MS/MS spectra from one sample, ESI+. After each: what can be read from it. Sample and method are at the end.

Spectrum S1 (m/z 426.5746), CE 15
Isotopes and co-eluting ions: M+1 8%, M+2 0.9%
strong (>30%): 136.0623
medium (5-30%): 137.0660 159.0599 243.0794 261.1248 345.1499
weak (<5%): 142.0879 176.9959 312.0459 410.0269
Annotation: Reads as multiply charged ion. This ion alone may not settle the call. Observed at 4.3 min.

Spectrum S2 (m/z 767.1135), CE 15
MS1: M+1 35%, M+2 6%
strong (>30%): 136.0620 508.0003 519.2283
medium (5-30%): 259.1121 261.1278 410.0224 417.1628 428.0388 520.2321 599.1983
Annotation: Reads as multiply charged ion. This ion alone may not settle the call. Observed at 4.3 min.

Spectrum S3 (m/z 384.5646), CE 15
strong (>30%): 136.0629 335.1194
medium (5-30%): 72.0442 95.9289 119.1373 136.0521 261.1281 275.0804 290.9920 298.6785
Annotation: Reads as multiply charged ion. This ion alone may not settle the call. Observed at 4.3 min.

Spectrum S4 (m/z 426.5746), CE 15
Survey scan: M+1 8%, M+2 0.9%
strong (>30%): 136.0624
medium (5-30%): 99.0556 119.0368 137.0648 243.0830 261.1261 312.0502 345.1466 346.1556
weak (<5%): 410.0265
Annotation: Reads as multiply charged ion. This ion alone may not settle the call. Observed at 4.3 min.

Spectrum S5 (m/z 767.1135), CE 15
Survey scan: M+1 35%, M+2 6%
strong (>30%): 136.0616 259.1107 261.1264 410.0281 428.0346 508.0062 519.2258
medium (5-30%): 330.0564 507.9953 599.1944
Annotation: Reads as multiply charged ion. This ion alone may not settle the call. Observed at 4.3 min.

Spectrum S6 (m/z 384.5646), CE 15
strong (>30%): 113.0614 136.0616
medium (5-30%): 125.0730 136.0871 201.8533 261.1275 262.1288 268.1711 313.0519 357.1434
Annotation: Reads as multiply charged ion. This ion alone may not settle the call. Observed at 4.3 min.

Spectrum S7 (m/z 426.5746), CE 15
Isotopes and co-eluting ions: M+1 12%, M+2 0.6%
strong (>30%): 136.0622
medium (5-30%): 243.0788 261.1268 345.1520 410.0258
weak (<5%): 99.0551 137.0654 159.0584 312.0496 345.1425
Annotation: Reads as multiply charged ion. This ion alone may not settle the call. Observed at 4.3 min.

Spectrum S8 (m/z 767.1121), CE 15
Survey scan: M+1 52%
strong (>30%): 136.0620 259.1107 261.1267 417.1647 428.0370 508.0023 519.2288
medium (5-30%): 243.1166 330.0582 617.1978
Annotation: Reads as multiply charged ion. This ion alone may not settle the call. Observed at 4.3 min.

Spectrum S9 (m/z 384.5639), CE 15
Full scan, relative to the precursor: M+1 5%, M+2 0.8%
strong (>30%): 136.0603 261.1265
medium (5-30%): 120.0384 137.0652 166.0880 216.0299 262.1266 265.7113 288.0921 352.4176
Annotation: Reads as multiply charged ion. This ion alone may not settle the call. Observed at 4.3 min.

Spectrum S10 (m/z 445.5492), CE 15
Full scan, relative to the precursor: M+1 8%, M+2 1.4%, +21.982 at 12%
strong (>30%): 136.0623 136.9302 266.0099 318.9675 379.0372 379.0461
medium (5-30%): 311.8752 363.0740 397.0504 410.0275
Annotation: Reads as multiply charged ion. This ion alone may not settle the call. Observed at 4.3 min.

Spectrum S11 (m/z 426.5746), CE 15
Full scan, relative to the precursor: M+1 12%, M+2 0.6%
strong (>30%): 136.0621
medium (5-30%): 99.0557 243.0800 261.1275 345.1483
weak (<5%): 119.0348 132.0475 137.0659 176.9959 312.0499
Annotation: Reads as multiply charged ion. This ion alone may not settle the call. Observed at 4.3 min.

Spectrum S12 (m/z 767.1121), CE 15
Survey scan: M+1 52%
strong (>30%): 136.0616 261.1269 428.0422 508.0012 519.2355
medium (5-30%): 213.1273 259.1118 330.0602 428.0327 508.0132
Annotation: Reads as multiply charged ion. This ion alone may not settle the call. Observed at 4.3 min.

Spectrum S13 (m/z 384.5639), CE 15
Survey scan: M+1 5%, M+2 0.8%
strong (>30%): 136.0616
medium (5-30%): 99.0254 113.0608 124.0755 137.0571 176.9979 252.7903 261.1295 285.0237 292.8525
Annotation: Reads as multiply charged ion. This ion alone may not settle the call. Observed at 4.3 min.

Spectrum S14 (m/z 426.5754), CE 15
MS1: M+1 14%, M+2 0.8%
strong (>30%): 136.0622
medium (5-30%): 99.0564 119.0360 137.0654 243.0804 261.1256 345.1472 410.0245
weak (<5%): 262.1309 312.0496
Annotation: Reads as multiply charged ion. This ion alone may not settle the call. Observed at 4.3 min.

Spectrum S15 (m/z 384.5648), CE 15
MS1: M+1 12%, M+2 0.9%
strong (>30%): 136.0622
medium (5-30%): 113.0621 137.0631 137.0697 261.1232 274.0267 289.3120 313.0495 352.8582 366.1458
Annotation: Reads as multiply charged ion. This ion alone may not settle the call. Observed at 4.3 min.

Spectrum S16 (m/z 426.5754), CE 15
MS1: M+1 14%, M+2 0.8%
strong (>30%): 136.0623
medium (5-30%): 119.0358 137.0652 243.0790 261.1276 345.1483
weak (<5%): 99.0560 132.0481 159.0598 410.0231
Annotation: Reads as multiply charged ion. This ion alone may not settle the call. Observed at 4.3 min.

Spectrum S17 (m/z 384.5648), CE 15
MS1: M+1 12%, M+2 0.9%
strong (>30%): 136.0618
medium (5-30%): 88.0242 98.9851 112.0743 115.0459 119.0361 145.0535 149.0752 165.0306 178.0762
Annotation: Reads as multiply charged ion. This ion alone may not settle the call. Observed at 4.3 min.

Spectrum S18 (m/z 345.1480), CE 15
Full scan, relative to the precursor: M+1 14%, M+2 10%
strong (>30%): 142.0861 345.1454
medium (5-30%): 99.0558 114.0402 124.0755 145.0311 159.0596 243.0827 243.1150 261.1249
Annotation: Not annotated. Observed at 4.3 min.

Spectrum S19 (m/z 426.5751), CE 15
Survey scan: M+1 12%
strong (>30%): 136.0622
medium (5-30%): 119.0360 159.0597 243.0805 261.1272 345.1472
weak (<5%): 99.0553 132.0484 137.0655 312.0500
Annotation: Reads as multiply charged ion. This ion alone may not settle the call. Observed at 4.4 min.

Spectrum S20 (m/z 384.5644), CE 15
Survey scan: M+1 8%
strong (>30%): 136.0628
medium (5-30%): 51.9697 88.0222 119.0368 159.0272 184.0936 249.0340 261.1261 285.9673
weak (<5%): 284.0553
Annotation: Reads as multiply charged ion. This ion alone may not settle the call. Observed at 4.4 min.

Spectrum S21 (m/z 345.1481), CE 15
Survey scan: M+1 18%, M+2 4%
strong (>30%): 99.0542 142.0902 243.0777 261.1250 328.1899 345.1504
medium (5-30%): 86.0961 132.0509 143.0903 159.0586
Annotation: Not annotated. Observed at 4.4 min.

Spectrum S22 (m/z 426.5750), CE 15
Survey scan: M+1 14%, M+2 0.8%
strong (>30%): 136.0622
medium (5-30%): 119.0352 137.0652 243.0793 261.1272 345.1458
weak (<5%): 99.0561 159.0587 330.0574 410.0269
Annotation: Reads as multiply charged ion. This ion alone may not settle the call. Observed at 4.4 min.

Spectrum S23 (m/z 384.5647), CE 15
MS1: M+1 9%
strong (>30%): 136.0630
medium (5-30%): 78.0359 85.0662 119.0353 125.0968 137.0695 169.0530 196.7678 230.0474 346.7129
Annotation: Reads as multiply charged ion. This ion alone may not settle the call. Observed at 4.4 min.

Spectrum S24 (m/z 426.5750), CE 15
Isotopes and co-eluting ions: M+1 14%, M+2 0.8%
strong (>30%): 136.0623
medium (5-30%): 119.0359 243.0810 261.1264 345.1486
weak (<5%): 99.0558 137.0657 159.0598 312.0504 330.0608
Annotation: Reads as multiply charged ion. This ion alone may not settle the call. Observed at 4.4 min.

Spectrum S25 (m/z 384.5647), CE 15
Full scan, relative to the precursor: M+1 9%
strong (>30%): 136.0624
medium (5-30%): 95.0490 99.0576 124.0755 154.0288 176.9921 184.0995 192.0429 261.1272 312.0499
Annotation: Reads as multiply charged ion. This ion alone may not settle the call. Observed at 4.4 min.

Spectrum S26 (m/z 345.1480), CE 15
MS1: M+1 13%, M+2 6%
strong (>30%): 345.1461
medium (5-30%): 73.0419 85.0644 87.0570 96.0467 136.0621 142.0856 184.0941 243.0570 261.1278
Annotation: Tentative formulas, best first: C15H25N2O5S+, score 0.12. Observed at 4.4 min.

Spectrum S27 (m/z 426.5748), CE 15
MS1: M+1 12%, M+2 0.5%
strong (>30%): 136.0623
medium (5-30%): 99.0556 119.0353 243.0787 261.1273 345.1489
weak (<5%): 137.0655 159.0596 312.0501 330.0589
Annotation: Reads as multiply charged ion. This ion alone may not settle the call. Observed at 4.4 min.

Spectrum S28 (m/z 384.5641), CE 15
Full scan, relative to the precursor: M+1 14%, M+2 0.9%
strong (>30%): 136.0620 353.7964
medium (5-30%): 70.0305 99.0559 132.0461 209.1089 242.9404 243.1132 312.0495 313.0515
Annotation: Reads as multiply charged ion. This ion alone may not settle the call. Observed at 4.4 min.

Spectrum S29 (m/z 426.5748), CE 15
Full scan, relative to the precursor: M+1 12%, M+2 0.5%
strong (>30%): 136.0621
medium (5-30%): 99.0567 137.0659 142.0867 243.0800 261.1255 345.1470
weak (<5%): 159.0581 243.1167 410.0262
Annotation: Reads as multiply charged ion. This ion alone may not settle the call. Observed at 4.5 min.

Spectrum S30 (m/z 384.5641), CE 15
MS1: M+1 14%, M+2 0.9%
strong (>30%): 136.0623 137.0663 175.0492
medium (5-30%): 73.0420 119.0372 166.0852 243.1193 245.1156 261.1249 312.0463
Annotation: Reads as multiply charged ion. This ion alone may not settle the call. Observed at 4.5 min.

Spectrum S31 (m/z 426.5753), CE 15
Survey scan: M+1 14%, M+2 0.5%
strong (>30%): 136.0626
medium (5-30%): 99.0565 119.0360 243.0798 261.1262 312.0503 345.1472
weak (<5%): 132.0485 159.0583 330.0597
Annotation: Reads as multiply charged ion. This ion alone may not settle the call. Observed at 4.5 min.

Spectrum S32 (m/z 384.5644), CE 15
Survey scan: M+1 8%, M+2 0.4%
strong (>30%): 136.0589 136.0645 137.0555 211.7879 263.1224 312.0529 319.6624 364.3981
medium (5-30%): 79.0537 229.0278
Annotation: Reads as multiply charged ion. This ion alone may not settle the call. Observed at 4.5 min.

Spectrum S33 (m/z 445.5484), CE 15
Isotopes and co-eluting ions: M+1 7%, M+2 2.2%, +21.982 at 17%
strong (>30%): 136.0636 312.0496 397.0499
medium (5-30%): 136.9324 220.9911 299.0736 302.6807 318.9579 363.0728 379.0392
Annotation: Reads as multiply charged ion. This ion alone may not settle the call. Observed at 4.5 min.

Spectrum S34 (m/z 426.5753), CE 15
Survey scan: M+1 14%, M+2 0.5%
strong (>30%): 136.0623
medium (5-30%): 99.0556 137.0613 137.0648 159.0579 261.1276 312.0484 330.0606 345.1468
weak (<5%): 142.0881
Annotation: Reads as multiply charged ion. This ion alone may not settle the call. Observed at 4.5 min.

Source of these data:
Acquired on: Waters SYNAPT G2-S
